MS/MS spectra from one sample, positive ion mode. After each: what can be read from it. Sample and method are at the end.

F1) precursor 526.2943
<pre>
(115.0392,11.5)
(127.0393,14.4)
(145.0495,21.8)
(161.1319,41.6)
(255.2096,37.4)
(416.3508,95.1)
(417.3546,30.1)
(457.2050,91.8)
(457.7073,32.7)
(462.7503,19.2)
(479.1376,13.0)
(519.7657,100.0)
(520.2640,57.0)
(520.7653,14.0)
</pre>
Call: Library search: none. No formula scored well. By mass alone: 161.1319 C12H17+, 127.0393 C6H7O3+, 115.0392 C5H7O3+. Retention time: 190 s.

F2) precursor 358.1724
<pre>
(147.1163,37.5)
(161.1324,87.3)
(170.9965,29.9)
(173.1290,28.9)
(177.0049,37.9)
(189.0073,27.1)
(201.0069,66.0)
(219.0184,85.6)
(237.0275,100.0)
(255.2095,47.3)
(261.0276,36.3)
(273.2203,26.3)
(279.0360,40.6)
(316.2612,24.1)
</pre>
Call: Reads as calcium adduct ion (CaC10H30N4O7+). Retention time: 191 s.

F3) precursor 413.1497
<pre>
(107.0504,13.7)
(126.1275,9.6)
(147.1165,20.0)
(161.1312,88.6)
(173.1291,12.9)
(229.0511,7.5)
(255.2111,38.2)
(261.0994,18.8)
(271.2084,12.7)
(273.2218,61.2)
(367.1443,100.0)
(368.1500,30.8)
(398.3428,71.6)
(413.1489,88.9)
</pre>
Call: Ion formula C25H21N2O4+; adduct and structure open. This scan alone may not settle the call. Retention time: 193 s.

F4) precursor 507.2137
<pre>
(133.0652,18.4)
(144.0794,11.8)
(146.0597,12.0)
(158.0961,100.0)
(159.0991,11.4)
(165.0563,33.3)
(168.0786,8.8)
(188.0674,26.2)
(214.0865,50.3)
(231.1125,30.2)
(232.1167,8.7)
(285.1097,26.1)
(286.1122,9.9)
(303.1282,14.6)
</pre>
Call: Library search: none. No formula scored well. By mass alone: 158.0961 C11H12N+. Retention time: 194 s.

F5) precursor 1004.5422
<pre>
(97.0309,1.2)
(115.0416,1.4) (C8H5N+•)
(127.0379,1.3)
(133.0541,1.2)
(211.0594,1.2) (C10H11O5+)
(255.2096,2.3) (C19H27+)
(273.2171,3.8)
(398.3391,3.6)
(416.3502,5.3)
(417.3672,1.7)
(435.2739,1.3) (C25H39O6+)
(579.4022,1.1) (C37H55O5+)
(986.5099,1.4) (C49H78O20+•)
(1004.5413,100.0) (C49H82NO20+ (precursor))
</pre>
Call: Likely formula C49H81NO20 ([M+H]+, ion C49H82NO20+). Likely class: Steroids and steroid derivatives. Retention time: 197 s.

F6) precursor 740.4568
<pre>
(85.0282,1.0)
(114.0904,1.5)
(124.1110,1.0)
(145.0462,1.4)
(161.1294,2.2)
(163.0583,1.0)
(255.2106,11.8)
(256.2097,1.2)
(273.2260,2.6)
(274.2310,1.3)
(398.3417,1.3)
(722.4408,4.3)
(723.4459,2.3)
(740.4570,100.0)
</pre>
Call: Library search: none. No formula scored well. By mass alone: 85.0282 C4H5O2+. Retention time: 198 s.

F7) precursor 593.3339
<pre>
(271.1427,1.5)
(301.1532,1.0)
(325.1548,1.3)
(343.1647,46.8) (C19H23N2O4+)
(344.1716,100.0) (C19H24N2O4+•)
(345.1763,20.6)
(346.1805,3.0)
(468.2497,16.9) (C26H34N3O5+ (C7H11NO lost))
(469.2551,13.5) (C26H35N3O5+•)
(470.2610,4.1)
(593.3333,22.4) (C33H45N4O6+ (precursor))
</pre>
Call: Likely formula C33H44N4O6 ([M+H]+, ion C33H45N4O6+). Retention time: 199 s.
Chance of each structure for C33H44N4O6 [M+H]+: CCC1=C(C)C(Cc2[nH]c(C=C3N=C(CC4NC(=O)C(C)C4CC)C(C)=C3CCC(=O)O)c(CCC(=O)O)c2C)NC1=O (in silico), p=0.16; other, p=0.84

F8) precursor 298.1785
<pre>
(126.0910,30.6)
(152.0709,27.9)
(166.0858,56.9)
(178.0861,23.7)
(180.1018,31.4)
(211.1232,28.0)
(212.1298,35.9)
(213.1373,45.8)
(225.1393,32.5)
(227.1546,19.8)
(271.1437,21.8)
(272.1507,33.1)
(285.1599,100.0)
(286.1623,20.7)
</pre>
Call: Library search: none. No formula scored well. By mass alone: 152.0709 C8H10NO2+. Retention time: 202 s.

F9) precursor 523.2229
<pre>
(107.0494,35.7) (C7H7O+)
(188.0707,8.9) (C11H10NO2+)
(205.0978,3.2)
(234.0916,4.4) (C16H12NO+)
(236.1069,35.8) (C16H14NO+)
(237.1125,5.3)
(252.1010,8.2) (C16H14NO2+)
(272.1535,8.0)
(294.1124,100.0) (C18H16NO3+)
(295.1153,17.4)
(311.1370,5.3)
(340.1345,3.6)
(400.1544,29.3) (C25H22NO4+ (C7H9NO lost))
(401.1541,5.8) (C29H21O2+ (C3H10N2O3 lost))
</pre>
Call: Ion formula probably C32H31N2O5+. Retention time: 203 s.

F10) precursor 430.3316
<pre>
(100.0760,2.9) (C5H10NO+)
(119.0862,1.1) (C9H11+)
(128.0710,26.0) (C6H10NO2+)
(129.0709,1.2)
(140.1028,1.4)
(147.1183,1.6)
(156.1020,3.0) (C8H14NO2+)
(161.1324,6.5) (C12H17+)
(162.1359,1.6)
(255.2081,4.8)
(256.2143,1.6)
(273.2204,6.3) (C19H29O+ (C8H15NO2 lost))
(413.3236,1.1)
(430.3322,100.0) (C27H44NO3+ (precursor))
</pre>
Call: Likely formula C27H43NO3 ([M+H]+, ion C27H44NO3+). Likely class: Steroids and steroid derivatives. Retention time: 205 s.

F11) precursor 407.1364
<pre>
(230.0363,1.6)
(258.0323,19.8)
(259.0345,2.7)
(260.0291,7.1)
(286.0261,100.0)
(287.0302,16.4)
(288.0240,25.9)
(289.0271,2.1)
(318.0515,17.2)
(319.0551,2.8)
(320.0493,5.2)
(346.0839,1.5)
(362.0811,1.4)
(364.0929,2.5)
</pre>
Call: Likely Amlodipine metabolite M9, CCOC(=O)c1c(COCCN)nc(C)c(C(=O)OC)c1-c1ccccc1Cl (C20H23ClN2O5, [M+H]+). Some main peaks are unassigned, so the spectrum may be mixed. Retention time: 206 s.

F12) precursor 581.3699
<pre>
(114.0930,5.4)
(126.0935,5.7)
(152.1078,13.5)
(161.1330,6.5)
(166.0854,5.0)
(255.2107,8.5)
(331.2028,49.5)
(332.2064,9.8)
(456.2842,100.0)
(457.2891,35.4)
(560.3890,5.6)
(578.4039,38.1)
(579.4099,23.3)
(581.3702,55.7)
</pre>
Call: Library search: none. No formula scored well. By mass alone: 161.1330 C12H17+, 152.1078 C9H14NO+. Retention time: 207 s.

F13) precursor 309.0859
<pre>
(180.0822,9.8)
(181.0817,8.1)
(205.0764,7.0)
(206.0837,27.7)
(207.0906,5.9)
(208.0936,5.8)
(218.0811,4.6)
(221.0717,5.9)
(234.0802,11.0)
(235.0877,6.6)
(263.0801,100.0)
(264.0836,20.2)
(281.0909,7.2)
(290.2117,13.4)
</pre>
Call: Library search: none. Candidate ion formulas, none certain: C15H12F3N2O2+ 0.38. Neutral losses: CH2O2 to 263.0801. Retention time: 209 s.

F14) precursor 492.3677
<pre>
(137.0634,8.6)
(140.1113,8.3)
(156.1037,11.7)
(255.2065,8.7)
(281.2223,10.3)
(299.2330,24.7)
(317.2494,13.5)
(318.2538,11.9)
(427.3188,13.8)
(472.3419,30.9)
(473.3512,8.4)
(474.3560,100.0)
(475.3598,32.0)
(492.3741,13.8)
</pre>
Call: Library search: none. No formula scored well. Neutral losses: H2O to 474.3560. Retention time: 209 s.

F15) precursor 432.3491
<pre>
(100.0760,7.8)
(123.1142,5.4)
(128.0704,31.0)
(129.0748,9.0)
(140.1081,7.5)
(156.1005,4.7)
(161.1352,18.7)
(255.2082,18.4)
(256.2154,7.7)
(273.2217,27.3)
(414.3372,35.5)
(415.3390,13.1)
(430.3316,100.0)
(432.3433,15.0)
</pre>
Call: Ion formula probably C27H46NO3+. This scan alone may not settle the call. Retention time: 213 s.

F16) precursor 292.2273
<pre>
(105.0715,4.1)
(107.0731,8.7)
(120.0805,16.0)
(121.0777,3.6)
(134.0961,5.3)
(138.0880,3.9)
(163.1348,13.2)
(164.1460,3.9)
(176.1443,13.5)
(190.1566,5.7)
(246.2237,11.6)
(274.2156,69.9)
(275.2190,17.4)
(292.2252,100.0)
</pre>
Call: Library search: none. Candidate ion formulas, none certain: C18H30NO2+ 0.90. The first would be C18H29NO2 as [M+H]+. Assuming C18H30NO2+: peaks explained: 274.2156 C18H28NO+, 176.1443 C12H18N+, 134.0961 C9H12N+, 120.0805 C8H10N+. Neutral losses: H2O to 274.2156. Retention time: 214 s.

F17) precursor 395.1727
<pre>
(152.0726,2.8)
(180.0996,3.3)
(207.0617,3.0)
(209.0755,3.7)
(243.0875,100.0) (C12H11N4O2+ (C9H12O2 lost))
(244.0947,34.8) (C12H12N4O2+•)
(245.0941,3.1)
(255.0618,3.6)
(255.9586,2.8)
(257.0407,2.9)
(288.1215,38.9)
(289.1313,12.0) (C16H19NO4+•)
(321.1041,2.8)
(339.2265,3.5)
</pre>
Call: Ion formula probably C21H23N4O4+. Retention time: 217 s.

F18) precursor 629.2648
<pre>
(107.0483,48.6) (C7H7O+)
(108.0546,8.4)
(236.1027,21.0)
(294.1103,100.0) (C15H18O6+•)
(295.1098,13.6)
(311.1426,14.4) (C23H19O+)
(342.1505,37.6) (C23H20NO2+)
(400.1565,97.9) (C28H20N2O+•)
(401.1571,33.6)
(417.1761,23.8)
(418.1790,9.0)
(448.1869,8.0)
(506.1964,36.1) (C32H28NO5+ (C7H9NO lost))
(507.1996,19.7)
</pre>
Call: Ion formula probably C39H37N2O6+. Retention time: 220 s.

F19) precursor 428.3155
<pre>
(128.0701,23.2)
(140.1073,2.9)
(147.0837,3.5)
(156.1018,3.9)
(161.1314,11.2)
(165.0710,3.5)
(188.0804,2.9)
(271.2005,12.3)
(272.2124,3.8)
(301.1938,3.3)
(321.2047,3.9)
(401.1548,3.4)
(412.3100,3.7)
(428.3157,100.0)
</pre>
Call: Ion formula probably C27H42NO3+. Retention time: 221 s.

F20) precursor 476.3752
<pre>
(112.0766,16.7) (C6H10NO+)
(140.1046,3.7)
(145.0985,3.3)
(147.1191,3.3)
(159.1204,3.9)
(161.1327,3.2)
(180.1063,3.2)
(281.2206,3.2)
(287.1375,3.1)
(288.1442,3.5)
(299.2384,3.4)
(458.3637,100.0) (C29H48NO3+ (H2O lost))
(459.3659,29.5)
(460.3676,6.1)
</pre>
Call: Ion formula C29H50NO4+; adduct and structure open. This scan alone may not settle the call. Retention time: 226 s.

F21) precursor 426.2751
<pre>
(122.0941,7.1)
(126.0844,2.4)
(134.0966,3.5)
(180.1014,4.3) (C10H14NO2+)
(202.1083,1.9)
(223.0938,2.1)
(227.1541,3.8)
(241.1703,2.2)
(272.1530,6.7)
(286.1714,3.3)
(300.1830,13.1) (C18H24N2O2+•)
(301.1912,100.0) (C18H25N2O2+ (C7H11NO lost))
(302.1931,12.7)
(426.2743,29.9) (C25H36N3O3+ (precursor))
</pre>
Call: Ion formula probably C25H36N3O3+. Retention time: 228 s.

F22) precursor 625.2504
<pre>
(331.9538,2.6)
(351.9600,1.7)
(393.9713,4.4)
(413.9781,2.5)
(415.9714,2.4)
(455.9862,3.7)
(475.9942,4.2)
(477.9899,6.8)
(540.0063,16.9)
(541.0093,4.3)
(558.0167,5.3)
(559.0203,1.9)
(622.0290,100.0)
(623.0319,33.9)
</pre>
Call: Ion formula probably C36H37N2O8+. Some main peaks are unassigned, so the spectrum may be mixed. Retention time: 229 s.

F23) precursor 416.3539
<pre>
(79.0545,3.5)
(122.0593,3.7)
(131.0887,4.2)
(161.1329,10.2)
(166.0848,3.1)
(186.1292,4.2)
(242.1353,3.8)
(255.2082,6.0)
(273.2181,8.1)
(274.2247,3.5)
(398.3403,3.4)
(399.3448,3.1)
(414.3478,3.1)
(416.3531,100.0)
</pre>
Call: Likely Tomatidine, CC1CCC2(NC1)OC1CC3C4CCC5CC(O)CCC5(C)C4CCC3(C)C1C2C or a close isomer (C27H45NO2, [M+H]+). Retention time: 231 s.

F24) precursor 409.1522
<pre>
(165.0102,28.6) (C9H6ClO+)
(170.0598,34.8) (C11H8NO+)
(178.0418,17.0) (C10H9ClN+)
(206.0366,100.0) (C11H9ClNO+)
(208.0352,28.6)
(208.0604,91.6) (C10H10NO4+)
(220.0522,77.5) (C12H11ClNO+ (C8H15NO4 lost))
(222.0503,16.4)
(238.0633,59.0) (C12H13ClNO2+ (C8H13NO3 lost))
(248.0477,25.5) (C13H11ClNO2+ (C7H15NO3 lost))
(260.0473,28.4) (C14H11ClNO2+ (C6H15NO3 lost))
(294.0892,33.7) (C15H17ClNO3+ (C5H9NO2 lost))
(334.0833,53.3) (C17H17ClNO4+ (C3H9NO lost))
(377.1259,27.7) (C19H22ClN2O4+ (CH4O lost))
</pre>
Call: [M+H]+ of C20H25ClN2O5; best candidate, uncertain: amlodipine, CCOC(=O)C1=C(COCCN)NC(C)=C(C(=O)OC)C1c1ccccc1Cl. Retention time: 233 s.
Chance of each structure for C20H25ClN2O5 [M+H]+: amlodipine, CCOC(=O)C1=C(COCCN)NC(C)=C(C(=O)OC)C1c1ccccc1Cl, p=0.61; other, p=0.39

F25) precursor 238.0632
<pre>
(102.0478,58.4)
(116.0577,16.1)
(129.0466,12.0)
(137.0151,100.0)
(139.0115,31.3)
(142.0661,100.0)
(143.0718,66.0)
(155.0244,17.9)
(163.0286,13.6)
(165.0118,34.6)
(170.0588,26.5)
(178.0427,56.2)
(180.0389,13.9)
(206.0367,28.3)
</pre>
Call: Ion formula probably C12H13ClNO2+. The call may need more than this one scan. Retention time: 233 s.

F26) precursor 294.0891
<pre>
(115.0542,10.4) (C9H7+ (C6H10ClNO3 lost))
(116.0622,11.1) (C9H8+•)
(128.0511,11.2)
(149.0159,83.9) (C9H6Cl+ (C6H11NO3 lost))
(150.0188,8.4)
(151.0119,29.6)
(156.0809,12.1) (C11H10N+ (C4H7ClO3 lost))
(157.0874,11.2)
(177.0102,8.7) (C10H6ClO+ (C5H11NO2 lost))
(184.0757,23.2) (C12H10NO+ (C3H7ClO2 lost))
(185.0826,15.6) (C12H11NO+•)
(192.0554,9.2)
(220.0522,100.0) (C12H11ClNO+ (C3H6O2 lost))
(222.0493,19.1)
</pre>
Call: Ion formula probably C15H17ClNO3+. Retention time: 234 s.

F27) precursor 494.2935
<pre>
(133.0634,8.7)
(144.0807,4.3) (C10H10N+)
(145.1013,6.2) (C11H13+)
(147.0819,4.8)
(151.0381,17.7) (C8H7O3+)
(152.0434,6.8)
(271.0966,20.5) (C16H15O4+)
(272.1031,4.2)
(274.2311,4.2)
(396.3288,20.8)
(412.3259,4.4)
(414.3377,100.0) (C27H44NO2+ (SO3 lost))
(415.3407,29.1)
(494.2925,16.1) (C27H44NO5S+ (precursor))
</pre>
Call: Ion formula probably C27H44NO5S+. Retention time: 235 s.

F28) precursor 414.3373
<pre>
(84.0834,1.9)
(112.0761,25.1) (C6H10NO+)
(113.0760,1.9)
(124.1114,4.2) (C8H14N+)
(133.1037,2.1)
(140.1060,2.6) (C8H14NO+)
(147.1205,1.9)
(161.1333,10.3) (C12H17+)
(162.1357,1.6)
(255.2098,8.1) (C19H27+ (C8H17NO2 lost))
(273.2186,7.0)
(274.2244,2.8)
(396.3313,2.2)
(414.3361,100.0) (C27H44NO2+ (precursor))
</pre>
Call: Ion formula probably C27H44NO2+. This ion alone may not settle the call. Retention time: 237 s.

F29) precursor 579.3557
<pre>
(297.1564,7.3) (C13H21N4O4+)
(299.1778,17.4) (C23H23+)
(300.1792,17.8)
(329.1901,6.5) (C24H25O+)
(394.2148,9.5)
(408.2271,12.4) (C24H30N3O3+ (C9H17NO2 lost))
(422.2443,100.0) (C25H32N3O3+ (C8H15NO2 lost))
(423.2485,92.1)
(424.2558,48.2)
(425.2612,7.4)
(436.1753,12.0)
(437.1775,6.7)
(547.3276,24.0) (C32H43N4O4+ (CH4O lost))
(548.3284,7.5)
</pre>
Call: Ion formula probably C33H47N4O5+. Retention time: 238 s.

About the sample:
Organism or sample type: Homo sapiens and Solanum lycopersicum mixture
Mass spectrometer: maXis
Study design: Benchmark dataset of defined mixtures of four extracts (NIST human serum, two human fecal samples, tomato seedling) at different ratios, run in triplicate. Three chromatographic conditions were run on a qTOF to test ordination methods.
Serum percent: 0
Extract: 70/30 methanol/water, SPE Oasis HLB
Material: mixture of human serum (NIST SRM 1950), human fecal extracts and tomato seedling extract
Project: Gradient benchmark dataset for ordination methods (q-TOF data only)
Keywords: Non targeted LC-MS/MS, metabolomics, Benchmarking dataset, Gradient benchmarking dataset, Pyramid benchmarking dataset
